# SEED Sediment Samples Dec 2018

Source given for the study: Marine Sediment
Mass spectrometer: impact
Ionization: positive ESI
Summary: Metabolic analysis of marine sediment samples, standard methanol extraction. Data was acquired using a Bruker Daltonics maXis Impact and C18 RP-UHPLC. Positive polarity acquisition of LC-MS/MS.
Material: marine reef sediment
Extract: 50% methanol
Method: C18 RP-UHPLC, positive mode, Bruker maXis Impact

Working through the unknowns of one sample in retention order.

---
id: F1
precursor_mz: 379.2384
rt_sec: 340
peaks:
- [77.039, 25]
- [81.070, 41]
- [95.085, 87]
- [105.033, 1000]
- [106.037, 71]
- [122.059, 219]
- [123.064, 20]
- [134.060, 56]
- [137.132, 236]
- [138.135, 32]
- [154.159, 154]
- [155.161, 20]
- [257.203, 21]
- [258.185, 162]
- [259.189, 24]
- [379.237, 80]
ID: [M+H]+ of C24H30N2O2; best candidate, uncertain: N-[(5-benzamido-1,3,3-trimethylcyclohexyl)methyl]benzamide, CC1(C)CC(NC(=O)c2ccccc2)CC(C)(CNC(=O)c2ccccc2)C1. Likely class: Benzene and substituted derivatives. Confidence 0.65.
Structure candidates for C24H30N2O2 [M+H]+, most likely first: N-[(5-benzamido-1,3,3-trimethylcyclohexyl)methyl]benzamide, CC1(C)CC(NC(=O)c2ccccc2)CC(C)(CNC(=O)c2ccccc2)C1, p=0.65; N-[4-(2-benzamidopropan-2-yl)-1-methylcyclohexyl]benzamide, CC1(NC(=O)c2ccccc2)CCC(C(C)(C)NC(=O)c2ccccc2)CC1, p=0.04; other, p=0.31
Annotated peaks: 81.070: C6H9+; 95.085: C7H11+; 105.033: C7H5O+; 122.059: C7H8NO+; 134.060: C8H8NO+; 137.132: C10H17+; 154.159: C10H20N+; 258.185: C17H24NO+; 379.237: C24H31N2O2+ precursor

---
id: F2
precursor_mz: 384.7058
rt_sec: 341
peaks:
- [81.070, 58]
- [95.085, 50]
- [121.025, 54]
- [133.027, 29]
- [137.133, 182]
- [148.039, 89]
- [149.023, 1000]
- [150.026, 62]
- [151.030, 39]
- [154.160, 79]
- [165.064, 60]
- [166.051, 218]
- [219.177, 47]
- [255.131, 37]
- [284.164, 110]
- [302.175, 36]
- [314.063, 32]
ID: Fragments with one fitting formula: 137.133 C10H17+, 81.070 C6H9+. Formula: undetermined. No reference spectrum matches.

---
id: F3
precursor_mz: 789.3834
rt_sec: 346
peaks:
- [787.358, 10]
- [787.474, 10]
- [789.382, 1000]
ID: Tentative composition C44H54N4NaO8+. Another ion of the same compound would help confirm this.

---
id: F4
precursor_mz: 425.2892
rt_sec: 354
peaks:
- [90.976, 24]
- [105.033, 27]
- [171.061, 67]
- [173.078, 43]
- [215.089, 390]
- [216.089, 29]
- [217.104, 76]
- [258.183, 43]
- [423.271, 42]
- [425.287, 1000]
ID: Ion C22H42NaO6+, likely [M+Na]+ of C22H42O6; structure open. Confidence 0.74.
Annotated peaks: 105.033: C7H5O+; 173.078: C6H14NaO4+; 215.089: C8H16NaO5+; 217.104: C8H18NaO5+; 425.287: C22H42NaO6+ precursor

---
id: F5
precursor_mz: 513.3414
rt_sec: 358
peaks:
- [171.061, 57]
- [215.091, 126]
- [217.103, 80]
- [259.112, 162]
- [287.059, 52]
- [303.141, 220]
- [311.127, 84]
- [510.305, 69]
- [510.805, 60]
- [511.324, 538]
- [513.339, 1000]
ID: Tentative composition C26H50NaO8+.

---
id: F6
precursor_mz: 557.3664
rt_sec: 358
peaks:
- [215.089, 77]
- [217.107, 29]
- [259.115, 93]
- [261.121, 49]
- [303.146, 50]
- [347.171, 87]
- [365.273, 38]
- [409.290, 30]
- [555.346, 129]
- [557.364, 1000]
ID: Tentative composition C28H54NaO9+.

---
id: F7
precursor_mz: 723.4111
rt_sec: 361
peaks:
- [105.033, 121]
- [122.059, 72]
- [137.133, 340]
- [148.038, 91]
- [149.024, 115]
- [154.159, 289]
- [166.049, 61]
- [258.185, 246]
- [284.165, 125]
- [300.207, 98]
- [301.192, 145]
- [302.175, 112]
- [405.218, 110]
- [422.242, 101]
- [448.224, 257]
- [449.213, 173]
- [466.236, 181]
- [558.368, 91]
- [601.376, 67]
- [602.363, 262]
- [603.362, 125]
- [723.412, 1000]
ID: Ion C43H55N4O6+, likely [M+H]+ of C43H54N4O6; structure open. Confidence 0.80.
Annotated peaks: 105.033: C7H5O+; 122.059: C7H8NO+; 137.133: C10H17+; 148.038: C8H6NO2+; 154.159: C10H20N+; 166.049: C8H8NO3+; 258.185: C17H24NO+; 300.207: C18H26N3O+; 302.175: C18H24NO3+; 405.218: C25H29N2O3+; 422.242: C25H32N3O3+; 448.224: C26H30N3O4+; 558.368: C35H48N3O3+; 602.363: C41H48NO3+; 723.412: C43H55N4O6+ precursor

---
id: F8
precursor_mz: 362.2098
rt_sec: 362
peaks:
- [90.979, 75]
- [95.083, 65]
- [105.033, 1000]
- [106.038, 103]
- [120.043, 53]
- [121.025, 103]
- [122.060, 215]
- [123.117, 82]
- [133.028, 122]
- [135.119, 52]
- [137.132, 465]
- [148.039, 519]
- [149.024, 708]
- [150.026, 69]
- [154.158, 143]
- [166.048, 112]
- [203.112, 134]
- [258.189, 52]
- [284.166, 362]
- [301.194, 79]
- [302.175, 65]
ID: Fragments with one fitting formula: 137.132 C10H17+, 123.117 C9H15+, 122.060 C7H8NO+. Formula: undetermined. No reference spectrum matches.

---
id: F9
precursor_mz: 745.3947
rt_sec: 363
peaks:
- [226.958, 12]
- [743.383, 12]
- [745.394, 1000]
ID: Tentative composition C43H54N4NaO6+. Another ion of the same compound would help confirm this.

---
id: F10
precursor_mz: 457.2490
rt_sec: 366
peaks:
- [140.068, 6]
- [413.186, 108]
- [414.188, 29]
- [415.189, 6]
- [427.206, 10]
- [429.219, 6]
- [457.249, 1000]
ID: The ion is C29H33N2O3+. Likely class: Benzopyrans. Confidence 0.98.
Structure candidates, most likely first: CCN(CC)c1ccc2c(-c3ccccc3C(=O)OC)c3ccc(=[N+](CC)CC)cc-3oc2c1 as [M]+, p=0.26; CCN(CC)c1ccc2c(c1)Oc1cc(N(CC)CC)ccc1C21OC(=O)c2cc(C)ccc21 as [M+H]+, p=0.04; other, p=0.70
Annotated peaks: 413.186: C26H25N2O3+ (C3H8 lost); 457.249: C29H33N2O3+ precursor

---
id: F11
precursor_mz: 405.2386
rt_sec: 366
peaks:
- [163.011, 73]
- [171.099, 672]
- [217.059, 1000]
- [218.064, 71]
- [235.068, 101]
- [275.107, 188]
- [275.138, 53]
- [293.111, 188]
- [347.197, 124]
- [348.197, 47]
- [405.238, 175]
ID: Ion C18H39NaO6P+, likely [M+Na]+ of C18H39O6P; structure open. Confidence 0.78.
Annotated peaks: 171.099: C7H16NaO3+; 217.059: C7H15NaO4P+; 275.138: C11H25NaO4P+; 293.111: C10H23NaO6P+; 405.238: C18H39NaO6P+ precursor

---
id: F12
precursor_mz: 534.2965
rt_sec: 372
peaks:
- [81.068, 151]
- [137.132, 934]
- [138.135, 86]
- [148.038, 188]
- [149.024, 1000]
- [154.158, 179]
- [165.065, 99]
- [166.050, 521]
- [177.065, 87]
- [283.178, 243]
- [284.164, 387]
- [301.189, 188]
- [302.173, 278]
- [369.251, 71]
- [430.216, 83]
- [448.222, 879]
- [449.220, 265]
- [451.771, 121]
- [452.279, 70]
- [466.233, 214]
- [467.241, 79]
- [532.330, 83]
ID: Precursor loses C5H8 to 466.233. Fragments with one fitting formula: 137.132 C10H17+. Formula: undetermined. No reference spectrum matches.

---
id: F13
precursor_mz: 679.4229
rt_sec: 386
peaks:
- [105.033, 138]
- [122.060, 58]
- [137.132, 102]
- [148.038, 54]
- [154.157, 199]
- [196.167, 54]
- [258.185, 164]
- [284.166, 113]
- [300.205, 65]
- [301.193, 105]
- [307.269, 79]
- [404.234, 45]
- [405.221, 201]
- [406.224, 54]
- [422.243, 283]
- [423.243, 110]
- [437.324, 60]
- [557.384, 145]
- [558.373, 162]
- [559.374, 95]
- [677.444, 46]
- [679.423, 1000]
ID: Ion C42H55N4O4+, likely [M+H]+ of C42H54N4O4; structure open. Confidence 0.76.
Annotated peaks: 105.033: C7H5O+; 122.060: C7H8NO+; 137.132: C10H17+; 148.038: C8H6NO2+; 258.185: C17H24NO+; 404.234: C25H30N3O2+; 405.221: C30H29O+; 422.243: C25H32N3O3+; 423.243: C29H31N2O+; 437.324: C24H43N3O4+•; 557.384: C35H49N4O2+; 558.373: C40H48NO+; 559.374: C35H49N3O3+•; 679.423: C42H55N4O4+ precursor

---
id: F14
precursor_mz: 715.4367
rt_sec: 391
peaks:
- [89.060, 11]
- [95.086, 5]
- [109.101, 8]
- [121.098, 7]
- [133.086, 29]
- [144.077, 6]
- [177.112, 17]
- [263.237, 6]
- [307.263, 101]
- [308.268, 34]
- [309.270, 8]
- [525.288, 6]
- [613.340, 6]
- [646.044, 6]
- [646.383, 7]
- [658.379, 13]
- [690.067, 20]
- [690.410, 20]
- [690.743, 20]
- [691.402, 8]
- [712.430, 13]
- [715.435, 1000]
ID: Fragments with one fitting formula: 144.077 C5H10N3O2+, 133.086 C6H13O3+, 109.101 C8H13+, 89.060 C4H9O2+. Formula: undetermined. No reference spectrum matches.

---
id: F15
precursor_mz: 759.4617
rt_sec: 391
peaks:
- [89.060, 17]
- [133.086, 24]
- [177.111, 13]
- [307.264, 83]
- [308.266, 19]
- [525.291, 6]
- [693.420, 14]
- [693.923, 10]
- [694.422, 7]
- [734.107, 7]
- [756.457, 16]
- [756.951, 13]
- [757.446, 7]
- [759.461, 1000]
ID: Fragments with one fitting formula: 133.086 C6H13O3+, 89.060 C4H9O2+. Formula: undetermined. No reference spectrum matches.

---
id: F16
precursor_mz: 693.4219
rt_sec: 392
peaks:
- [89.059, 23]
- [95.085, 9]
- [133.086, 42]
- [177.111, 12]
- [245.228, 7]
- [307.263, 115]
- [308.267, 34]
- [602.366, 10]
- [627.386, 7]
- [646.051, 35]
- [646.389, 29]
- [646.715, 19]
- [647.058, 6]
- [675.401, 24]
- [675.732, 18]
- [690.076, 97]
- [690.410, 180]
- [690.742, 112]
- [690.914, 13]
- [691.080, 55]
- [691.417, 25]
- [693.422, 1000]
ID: Fragments with one fitting formula: 133.086 C6H13O3+, 89.059 C4H9O2+. Formula: undetermined. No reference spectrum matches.

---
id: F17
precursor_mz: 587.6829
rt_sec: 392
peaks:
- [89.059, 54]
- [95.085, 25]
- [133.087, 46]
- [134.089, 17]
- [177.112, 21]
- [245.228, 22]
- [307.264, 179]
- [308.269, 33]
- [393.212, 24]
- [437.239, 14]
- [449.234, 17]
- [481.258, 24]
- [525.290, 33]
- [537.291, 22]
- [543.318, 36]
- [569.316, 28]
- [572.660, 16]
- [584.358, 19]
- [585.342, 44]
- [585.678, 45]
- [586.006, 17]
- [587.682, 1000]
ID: Fragments with one fitting formula: 95.085 C7H11+, 89.059 C4H9O2+. Formula: undetermined. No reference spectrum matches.

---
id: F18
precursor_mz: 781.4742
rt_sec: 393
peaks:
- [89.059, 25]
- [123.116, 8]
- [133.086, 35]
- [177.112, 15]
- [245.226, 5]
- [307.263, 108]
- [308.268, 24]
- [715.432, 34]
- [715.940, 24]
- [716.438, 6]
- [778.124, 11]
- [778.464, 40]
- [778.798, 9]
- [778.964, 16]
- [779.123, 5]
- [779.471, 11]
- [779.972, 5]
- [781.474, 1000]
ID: Tentative composition C42H69O13+. A better scan would help confirm this. Confidence 0.73.
Structure candidates for C42H68O13 [M+H]+, most likely first: Saikosaponin A, CC1OC(OC2CCC3(C)C(CCC4(C)C3C=CC35OCC6(CCC(C)(C)CC63)C(O)CC45C)C2(C)CO)C(O)C(OC2OC(CO)C(O)C(O)C2O)C1O, p=0.30; other, p=0.70
Annotated peaks: 89.059: C4H9O2+; 123.116: C9H15+; 133.086: C6H13O3+; 177.112: C8H17O4+; 245.226: C18H29+; 307.263: C20H35O2+; 781.474: C42H69O13+ precursor

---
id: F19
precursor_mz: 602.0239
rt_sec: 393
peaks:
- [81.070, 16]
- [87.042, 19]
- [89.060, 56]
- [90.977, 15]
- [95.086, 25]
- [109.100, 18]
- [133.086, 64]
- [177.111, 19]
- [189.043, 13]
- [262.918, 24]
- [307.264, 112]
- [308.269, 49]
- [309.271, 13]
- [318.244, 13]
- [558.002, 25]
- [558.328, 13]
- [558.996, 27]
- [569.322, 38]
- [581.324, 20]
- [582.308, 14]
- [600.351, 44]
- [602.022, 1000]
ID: Fragments with one fitting formula: 133.086 C6H13O3+, 89.060 C4H9O2+, 81.070 C6H9+. Formula: undetermined. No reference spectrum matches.

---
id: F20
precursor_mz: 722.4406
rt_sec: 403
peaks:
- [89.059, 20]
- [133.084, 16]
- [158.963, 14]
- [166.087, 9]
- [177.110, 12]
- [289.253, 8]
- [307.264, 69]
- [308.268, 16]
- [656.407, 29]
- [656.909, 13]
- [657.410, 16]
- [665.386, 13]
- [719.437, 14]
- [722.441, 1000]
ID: Fragments with one fitting formula: 166.087 C9H12NO2+, 89.059 C4H9O2+. Formula: undetermined. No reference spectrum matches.

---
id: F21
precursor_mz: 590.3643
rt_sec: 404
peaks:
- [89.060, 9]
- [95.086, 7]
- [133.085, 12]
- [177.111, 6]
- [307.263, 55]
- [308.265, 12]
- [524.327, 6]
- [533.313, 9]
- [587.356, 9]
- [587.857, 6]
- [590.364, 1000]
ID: Fragments with one fitting formula: 95.086 C7H11+, 89.060 C4H9O2+. Formula: undetermined. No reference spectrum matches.

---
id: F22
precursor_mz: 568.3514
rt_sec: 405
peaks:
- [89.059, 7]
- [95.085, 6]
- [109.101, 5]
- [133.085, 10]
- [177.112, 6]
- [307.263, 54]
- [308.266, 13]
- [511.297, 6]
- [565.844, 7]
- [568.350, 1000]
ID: Fragments with one fitting formula: 133.085 C6H13O3+, 109.101 C8H13+, 95.085 C7H11+. Formula: undetermined. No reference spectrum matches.
